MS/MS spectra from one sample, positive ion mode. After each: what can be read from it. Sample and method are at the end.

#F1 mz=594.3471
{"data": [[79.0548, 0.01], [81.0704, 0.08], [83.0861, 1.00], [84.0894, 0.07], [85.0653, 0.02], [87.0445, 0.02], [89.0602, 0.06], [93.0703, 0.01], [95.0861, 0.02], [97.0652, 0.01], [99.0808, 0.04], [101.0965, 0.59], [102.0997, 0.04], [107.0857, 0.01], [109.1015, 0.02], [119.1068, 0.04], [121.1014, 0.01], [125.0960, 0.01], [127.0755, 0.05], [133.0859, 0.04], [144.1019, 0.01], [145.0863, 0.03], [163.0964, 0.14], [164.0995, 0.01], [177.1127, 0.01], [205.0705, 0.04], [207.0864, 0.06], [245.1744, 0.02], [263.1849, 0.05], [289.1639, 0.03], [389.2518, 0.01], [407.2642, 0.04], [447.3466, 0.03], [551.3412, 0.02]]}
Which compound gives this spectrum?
Low-mass fragments fit 101.0965 C6H13O+, 89.0602 C4H9O2+, 83.0861 C6H11+, 81.0704 C6H9+. Formula candidates: C28H52NO12+ 0.48. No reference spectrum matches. Elutes at 5.2 min.

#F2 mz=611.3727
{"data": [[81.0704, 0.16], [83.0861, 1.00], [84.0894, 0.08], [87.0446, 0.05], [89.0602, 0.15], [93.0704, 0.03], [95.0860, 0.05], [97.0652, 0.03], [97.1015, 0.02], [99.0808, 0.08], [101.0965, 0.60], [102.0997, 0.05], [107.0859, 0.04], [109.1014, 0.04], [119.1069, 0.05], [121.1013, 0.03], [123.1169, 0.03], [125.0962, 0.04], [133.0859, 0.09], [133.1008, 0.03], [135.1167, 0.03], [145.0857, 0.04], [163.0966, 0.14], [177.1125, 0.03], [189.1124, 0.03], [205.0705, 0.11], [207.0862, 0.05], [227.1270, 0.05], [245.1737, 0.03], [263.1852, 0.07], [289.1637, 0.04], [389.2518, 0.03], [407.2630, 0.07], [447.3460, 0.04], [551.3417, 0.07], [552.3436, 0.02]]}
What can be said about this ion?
Low-mass fragments fit 101.0965 C6H13O+, 99.0808 C6H11O+, 95.0860 C7H11+, 89.0602 C4H9O2+, 83.0861 C6H11+, 81.0704 C6H9+. No confident formula. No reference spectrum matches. Elutes at 5.2 min.

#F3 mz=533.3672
{"data": [[81.0704, 0.01], [83.0860, 0.02, "C6H11+"], [87.0446, 0.01], [89.0602, 0.01], [93.0703, 0.01], [95.0859, 0.01], [97.1016, 0.01], [105.0338, 0.03, "C7H5O+"], [107.0857, 0.01], [109.1014, 0.01], [113.0600, 0.01, "C6H9O2+"], [125.0961, 0.01], [133.0861, 0.01], [149.0596, 0.27, "C9H9O2+"], [150.0629, 0.02], [193.0857, 0.05, "C11H13O3+"], [194.0887, 0.01], [227.1271, 0.01], [307.1170, 0.01], [351.1433, 0.01], [533.3658, 1.00, "C26H54NaO9+ precursor"]]}
What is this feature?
Tentatively CCCCCCCCCCOCCOCCOCCOCCOCCOCCOCCOCCO or a related isomer (C26H54O9, [M+Na]+). Class: Organooxygen compounds. Another ion of the same compound would help confirm this. (p = 0.65). Elutes at 5.2 min.

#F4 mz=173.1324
{"data": [[91.0546, 0.02], [117.0700, 0.02], [129.0701, 0.02], [131.0856, 1.00, "C10H11+"], [132.0889, 0.13], [173.1325, 0.98, "C13H17+ precursor"]]}
What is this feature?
Best ion formula, uncertain: C13H17+. (p = 0.85). Elutes at 5.5 min.

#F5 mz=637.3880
{"data": [[81.0713, 0.02], [83.0861, 0.02, "C6H11+"], [87.0446, 0.01, "C4H7O2+"], [89.0603, 0.02, "C4H9O2+"], [93.0703, 0.01, "C7H9+"], [95.0860, 0.02, "C7H11+"], [97.1016, 0.01, "C7H13+"], [105.0714, 0.01], [107.0859, 0.01, "C8H11+"], [109.1016, 0.02, "C8H13+"], [111.0435, 0.01, "C6H7O2+"], [119.0858, 0.01, "C9H11+"], [121.0653, 0.01, "C8H9O+"], [121.1016, 0.01, "C9H13+"], [123.1187, 0.01], [125.0963, 0.01, "C8H13O+"], [133.0862, 0.01], [133.1030, 0.01], [135.1169, 0.01, "C10H15+"], [137.1344, 0.01], [145.1030, 0.01], [147.1189, 0.01], [149.0982, 0.01], [155.0688, 0.01, "C6H12NaO3+"], [159.1191, 0.01], [171.1168, 0.01, "C13H15+"], [173.1349, 0.01], [197.0814, 0.01, "C10H13O4+"], [199.0953, 0.01, "C8H16NaO4+"], [271.1560, 0.01], [285.1311, 0.01, "C12H22NaO6+"], [373.1847, 0.01], [451.3215, 0.01, "C30H43O3+"], [551.2825, 0.02, "C27H44NaO10+"], [552.2977, 0.01], [637.3920, 1.00, "C33H58NaO10+ precursor"]]}
Annotation?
[M+Na]+ of C33H58O10; best candidate, uncertain: CCCCCCCCCc1ccc(OCCOCCOCCOCCOCCOCCOCCOCCOC(C)=O)cc1. Another ion of the same compound would help confirm this. (p = 0.51). Elutes at 5.6 min.

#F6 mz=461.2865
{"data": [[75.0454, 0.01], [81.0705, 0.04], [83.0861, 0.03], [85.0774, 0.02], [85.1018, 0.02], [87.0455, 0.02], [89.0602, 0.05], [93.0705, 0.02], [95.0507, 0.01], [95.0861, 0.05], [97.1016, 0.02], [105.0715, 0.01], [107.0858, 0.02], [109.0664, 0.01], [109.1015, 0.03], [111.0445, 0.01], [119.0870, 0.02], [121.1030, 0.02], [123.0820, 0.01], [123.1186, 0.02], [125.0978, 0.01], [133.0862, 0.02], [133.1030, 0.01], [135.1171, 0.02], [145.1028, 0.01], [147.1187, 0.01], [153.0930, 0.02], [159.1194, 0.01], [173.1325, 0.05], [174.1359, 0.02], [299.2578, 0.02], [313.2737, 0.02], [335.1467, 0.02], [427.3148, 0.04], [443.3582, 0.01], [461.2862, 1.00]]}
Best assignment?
Low-mass fragments fit 173.1325 C13H17+, 135.1171 C10H15+, 111.0445 C6H7O2+, 109.1015 C8H13+, 107.0858 C8H11+, 97.1016 C7H13+, 95.0861 C7H11+, 93.0705 C7H9+, 89.0602 C4H9O2+, 85.1018 C6H13+, 83.0861 C6H11+, 81.0705 C6H9+. Often a marker: 89.0602 (polyethylene glycol unit); isomers are possible. No confident formula. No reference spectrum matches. Elutes at 5.7 min.

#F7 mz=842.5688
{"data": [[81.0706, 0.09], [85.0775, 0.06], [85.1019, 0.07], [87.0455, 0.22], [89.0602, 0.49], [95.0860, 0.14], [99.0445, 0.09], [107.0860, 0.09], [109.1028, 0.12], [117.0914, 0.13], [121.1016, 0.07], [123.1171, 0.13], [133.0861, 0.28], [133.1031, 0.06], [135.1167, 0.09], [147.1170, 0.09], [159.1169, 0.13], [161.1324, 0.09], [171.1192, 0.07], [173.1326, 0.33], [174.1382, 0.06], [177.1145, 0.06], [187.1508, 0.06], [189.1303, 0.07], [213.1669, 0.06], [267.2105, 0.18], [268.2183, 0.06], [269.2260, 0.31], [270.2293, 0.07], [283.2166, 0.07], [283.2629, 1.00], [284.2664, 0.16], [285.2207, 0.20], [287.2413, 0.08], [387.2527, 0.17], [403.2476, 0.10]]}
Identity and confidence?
Low-mass fragments fit 173.1326 C13H17+, 161.1324 C12H17+, 159.1169 C12H15+, 147.1170 C11H15+, 135.1167 C10H15+, 123.1171 C9H15+, 121.1016 C9H13+, 117.0914 C6H13O2+, 107.0860 C8H11+, 99.0445 C5H7O2+, 95.0860 C7H11+, 89.0602 C4H9O2+, 85.1019 C6H13+, 81.0706 C6H9+. Often a marker: 89.0602 (polyethylene glycol unit); isomers are possible. No confident formula. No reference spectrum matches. Elutes at 5.8 min.

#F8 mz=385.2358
{"data": [[81.0706, 0.21, "C6H9+"], [83.0870, 0.11], [87.0454, 0.08], [95.0861, 0.53, "C7H11+"], [97.1027, 0.12], [109.1016, 0.33, "C8H13+"], [117.0716, 0.15], [121.1016, 0.15, "C9H13+"], [123.1170, 0.28, "C9H15+"], [131.0857, 0.22, "C10H11+"], [133.1015, 0.14], [135.1189, 0.10], [143.0856, 0.19, "C11H11+"], [145.1016, 0.12, "C11H13+"], [147.1169, 0.15, "C11H15+"], [155.0858, 0.13, "C12H11+"], [157.1015, 0.16, "C12H13+"], [159.1169, 0.64, "C12H15+"], [160.1223, 0.09], [161.1326, 0.17, "C12H17+"], [169.1013, 0.21, "C13H13+"], [171.1168, 1.00, "C13H15+"], [172.1206, 0.15], [173.1326, 0.60, "C13H17+"], [183.1168, 0.27, "C14H15+"], [185.1325, 0.26, "C14H17+"], [187.1484, 0.13, "C14H19+"], [197.1328, 0.14, "C15H17+"], [199.1483, 0.30, "C15H19+"], [211.1483, 0.21, "C16H19+"], [213.1642, 0.12, "C16H21+"], [225.1641, 0.29, "C17H21+"], [257.1539, 0.10, "C17H21O2+"], [267.2104, 0.59, "C20H27+"], [268.2139, 0.20], [269.2263, 0.77, "C20H29+"]]}
Annotation?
Tentatively Abiesadine f, CC(C)c1ccc2c(c1)C(O)CC1C(C)(COC(=O)CCC(=O)O)CCCC21C or a related isomer (C24H34O5, [M+H-H2O]+). (p = 0.50). Elutes at 5.8 min.
Structure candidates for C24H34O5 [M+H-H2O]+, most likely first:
  Abiesadine f, CC(C)c1ccc2c(c1)C(O)CC1C(C)(COC(=O)CCC(=O)O)CCCC21C, p=0.14
  other, p=0.86

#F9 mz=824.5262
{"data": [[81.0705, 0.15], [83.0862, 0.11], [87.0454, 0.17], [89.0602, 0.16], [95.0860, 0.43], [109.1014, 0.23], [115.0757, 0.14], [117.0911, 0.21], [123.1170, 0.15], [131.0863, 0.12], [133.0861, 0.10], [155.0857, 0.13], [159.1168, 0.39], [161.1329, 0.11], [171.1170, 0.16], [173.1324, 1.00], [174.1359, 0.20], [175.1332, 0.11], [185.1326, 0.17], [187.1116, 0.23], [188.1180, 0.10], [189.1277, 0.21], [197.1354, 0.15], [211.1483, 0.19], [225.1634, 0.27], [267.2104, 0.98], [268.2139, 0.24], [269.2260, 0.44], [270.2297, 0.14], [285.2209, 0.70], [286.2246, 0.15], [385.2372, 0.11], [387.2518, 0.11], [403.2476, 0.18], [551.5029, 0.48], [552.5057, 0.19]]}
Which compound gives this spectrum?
Low-mass fragments fit 173.1324 C13H17+, 171.1170 C13H15+, 161.1329 C12H17+, 159.1168 C12H15+, 155.0857 C12H11+, 131.0863 C10H11+, 123.1170 C9H15+, 115.0757 C6H11O2+, 109.1014 C8H13+, 95.0860 C7H11+, 89.0602 C4H9O2+, 83.0862 C6H11+, 81.0705 C6H9+. Often a marker: 89.0602 (polyethylene glycol unit); isomers are possible. No confident formula. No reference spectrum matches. Elutes at 5.9 min.

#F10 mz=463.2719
{"data": [[89.0598, 0.02], [339.2864, 0.04, "C19H40NaO3+"], [359.2107, 0.02], [383.3129, 1.00, "C21H44NaO4+"], [384.3163, 0.28], [385.3202, 0.03], [423.2149, 0.04]]}
Identity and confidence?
Likely 2-[2-(2-pentadecoxyethoxy)ethoxy]ethyl hydrogen sulfate, CCCCCCCCCCCCCCCOCCOCCOCCOS(=O)(=O)O or a close isomer (C21H44O7S, [M+Na]+). Class: Organic sulfuric acids and derivatives. (p = 0.71). Elutes at 6.2 min.
Structure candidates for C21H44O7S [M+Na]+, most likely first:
  2-[2-(2-pentadecoxyethoxy)ethoxy]ethyl hydrogen sulfate, CCCCCCCCCCCCCCCOCCOCCOCCOS(=O)(=O)O, p=0.71
  other, p=0.29

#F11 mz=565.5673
{"data": [[90.9773, 0.10], [91.9229, 0.01], [95.0873, 0.01], [115.0772, 0.02], [118.8935, 0.01], [125.8889, 0.01], [158.9644, 0.08], [226.9547, 0.07], [281.2953, 0.31, "C18H37N2+"], [282.2783, 0.98, "C18H36NO+"], [283.2827, 0.28], [294.9448, 0.01], [299.3055, 0.26, "C18H39N2O+"], [300.3128, 0.04], [309.3261, 0.29, "C20H41N2+"], [310.2758, 0.05, "C19H36NO2+"], [310.3156, 1.00], [311.3137, 0.27], [326.8218, 0.01], [327.3361, 0.23, "C20H43N2O+"], [328.3453, 0.05], [427.0629, 0.01], [496.8421, 0.01], [565.5666, 0.15, "C36H73N2O2+ precursor"]]}
Identity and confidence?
The ion is C36H73N2O2+. Class: Fatty Acyls. (p = 1.00). Elutes at 7.2 min.

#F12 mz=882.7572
{"data": [[81.0664, 0.03], [81.0710, 0.06], [83.0867, 0.06], [87.0446, 0.38, "C4H7O2+"], [91.9228, 0.04], [97.0660, 0.14], [99.0819, 0.26], [101.0611, 0.07], [101.0970, 0.12, "C6H13O+"], [108.0868, 0.05], [113.0607, 0.04, "C6H9O2+"], [115.0770, 0.42], [117.0913, 0.70, "C6H13O2+"], [133.0868, 0.04], [145.1224, 1.00, "C8H17O2+"], [146.1265, 0.06], [157.1235, 0.09], [173.1190, 0.08], [175.1328, 0.36, "C9H19O3+"], [192.1653, 0.05], [229.2022, 0.04], [233.1760, 0.08, "C12H25O4+"], [309.2830, 0.08], [447.3556, 0.16], [563.3827, 0.05], [621.4319, 0.05], [679.4655, 0.06]]}
What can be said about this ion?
Best ion formula, uncertain: C56H100NO6+. Elutes at 7.4 min.

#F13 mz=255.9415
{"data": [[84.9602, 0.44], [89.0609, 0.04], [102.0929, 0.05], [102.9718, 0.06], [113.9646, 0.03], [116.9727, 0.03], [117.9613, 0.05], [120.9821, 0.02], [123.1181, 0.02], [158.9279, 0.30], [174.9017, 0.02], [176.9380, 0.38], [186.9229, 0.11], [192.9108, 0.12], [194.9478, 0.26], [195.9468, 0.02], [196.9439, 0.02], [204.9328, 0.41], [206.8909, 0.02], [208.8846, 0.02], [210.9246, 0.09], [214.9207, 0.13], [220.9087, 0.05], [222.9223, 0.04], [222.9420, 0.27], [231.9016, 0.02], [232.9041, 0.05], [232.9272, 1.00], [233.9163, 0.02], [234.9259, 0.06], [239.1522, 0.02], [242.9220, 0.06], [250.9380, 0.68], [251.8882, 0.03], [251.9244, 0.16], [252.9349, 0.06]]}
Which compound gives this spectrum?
Likely inorganic or metal-containing ion. (p = 0.80). Elutes at 7.9 min.

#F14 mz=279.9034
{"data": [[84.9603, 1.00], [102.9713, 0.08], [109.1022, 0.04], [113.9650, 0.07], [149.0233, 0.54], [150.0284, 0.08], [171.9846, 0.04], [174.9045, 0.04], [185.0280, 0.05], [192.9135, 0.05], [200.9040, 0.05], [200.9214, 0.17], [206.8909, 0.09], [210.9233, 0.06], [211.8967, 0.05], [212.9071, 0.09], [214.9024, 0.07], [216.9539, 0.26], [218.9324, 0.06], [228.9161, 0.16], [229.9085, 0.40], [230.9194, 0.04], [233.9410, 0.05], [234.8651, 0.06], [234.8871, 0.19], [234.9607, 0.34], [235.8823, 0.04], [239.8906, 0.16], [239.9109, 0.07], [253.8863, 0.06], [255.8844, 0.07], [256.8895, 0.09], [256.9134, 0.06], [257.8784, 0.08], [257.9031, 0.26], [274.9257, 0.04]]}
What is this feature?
Likely inorganic or metal-containing ion. (p = 0.80). Elutes at 7.9 min.

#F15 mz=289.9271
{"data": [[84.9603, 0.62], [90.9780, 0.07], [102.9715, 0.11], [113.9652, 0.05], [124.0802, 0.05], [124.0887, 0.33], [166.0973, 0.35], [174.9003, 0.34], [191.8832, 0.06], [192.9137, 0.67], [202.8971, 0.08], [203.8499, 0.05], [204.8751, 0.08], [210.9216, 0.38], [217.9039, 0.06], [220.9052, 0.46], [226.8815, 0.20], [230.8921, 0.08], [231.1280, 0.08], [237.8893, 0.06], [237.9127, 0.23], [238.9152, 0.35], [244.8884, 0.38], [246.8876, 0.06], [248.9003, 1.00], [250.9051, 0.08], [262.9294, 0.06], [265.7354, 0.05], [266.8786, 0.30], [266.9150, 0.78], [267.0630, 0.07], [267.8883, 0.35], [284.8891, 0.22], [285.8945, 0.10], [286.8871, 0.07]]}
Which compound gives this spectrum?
Likely inorganic or metal-containing ion. (p = 0.80). Elutes at 8.0 min.

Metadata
Source given for the study: environmental samples
MS platform: Q Exactive
Study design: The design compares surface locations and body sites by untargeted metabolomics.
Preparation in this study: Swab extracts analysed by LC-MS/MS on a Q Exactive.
Material: car surface swab
Area: back
Data set: MS Human habitat Group 3
Tags: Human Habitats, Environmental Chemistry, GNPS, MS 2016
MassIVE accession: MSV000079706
